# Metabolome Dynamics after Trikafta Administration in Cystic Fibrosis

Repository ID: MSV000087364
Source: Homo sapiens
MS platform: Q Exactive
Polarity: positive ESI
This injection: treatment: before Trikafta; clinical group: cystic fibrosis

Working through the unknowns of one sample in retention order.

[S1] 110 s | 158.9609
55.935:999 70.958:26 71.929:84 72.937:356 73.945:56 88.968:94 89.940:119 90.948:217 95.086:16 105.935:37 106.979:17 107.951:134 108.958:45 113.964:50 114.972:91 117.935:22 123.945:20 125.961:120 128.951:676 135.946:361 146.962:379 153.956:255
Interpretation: Reads as inorganic or metal-containing ion.

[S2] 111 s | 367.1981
50.900:50 70.065:999[C4H8N+] 79.048:51 104.038:51 127.087:675[C6H11N2O+] 144.965:75 155.082:379[C7H11N2O2+] 213.124:410[C10H17N2O3+] 367.200:137[C17H27N4O5+ precursor]
Interpretation: [M+H]+ of C17H26N4O5; a weak lead is NCC(=O)N1CCCC1C(=O)N1CCCC1C(=O)N1CCCC1C(=O)O or something close to it. Likely class: Polypeptides.
Structure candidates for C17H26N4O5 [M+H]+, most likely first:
- NCC(=O)N1CCCC1C(=O)N1CCCC1C(=O)N1CCCC1C(=O)O 64%
- none of these 36%

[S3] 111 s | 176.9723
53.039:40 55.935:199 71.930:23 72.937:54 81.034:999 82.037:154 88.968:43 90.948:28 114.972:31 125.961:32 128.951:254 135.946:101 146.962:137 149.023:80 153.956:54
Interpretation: Reads as inorganic or metal-containing ion.

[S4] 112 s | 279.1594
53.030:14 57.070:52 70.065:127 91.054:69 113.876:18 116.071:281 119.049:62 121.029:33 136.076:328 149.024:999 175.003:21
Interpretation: Small ions: 116.071 C5H10NO2+, 91.054 C7H7+, 70.065 C4H8N+, 57.070 C4H9+. Formula: undetermined. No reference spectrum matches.

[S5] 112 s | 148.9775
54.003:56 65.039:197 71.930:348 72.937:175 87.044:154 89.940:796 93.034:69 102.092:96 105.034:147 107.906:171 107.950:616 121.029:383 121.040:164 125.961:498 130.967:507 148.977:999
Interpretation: Reads as inorganic or metal-containing ion.

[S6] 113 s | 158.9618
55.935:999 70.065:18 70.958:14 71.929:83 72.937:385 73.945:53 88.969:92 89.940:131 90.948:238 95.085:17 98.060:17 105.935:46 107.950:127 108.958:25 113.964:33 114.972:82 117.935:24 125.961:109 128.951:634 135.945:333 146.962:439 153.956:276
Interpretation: Reads as inorganic or metal-containing ion.

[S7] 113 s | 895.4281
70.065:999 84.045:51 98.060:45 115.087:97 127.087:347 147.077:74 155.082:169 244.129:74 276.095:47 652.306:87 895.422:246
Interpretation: Small ions: 155.082 C7H11N2O2+, 147.077 C5H11N2O3+, 127.087 C6H11N2O+, 115.087 C5H11N2O+, 84.045 C4H6NO+, 70.065 C4H8N+. Often a marker: 70.065 (proline immonium); isomers are possible. Formula: undetermined. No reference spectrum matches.

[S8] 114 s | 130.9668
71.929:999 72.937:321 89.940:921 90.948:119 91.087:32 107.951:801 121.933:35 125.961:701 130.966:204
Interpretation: Reads as inorganic or metal-containing ion.
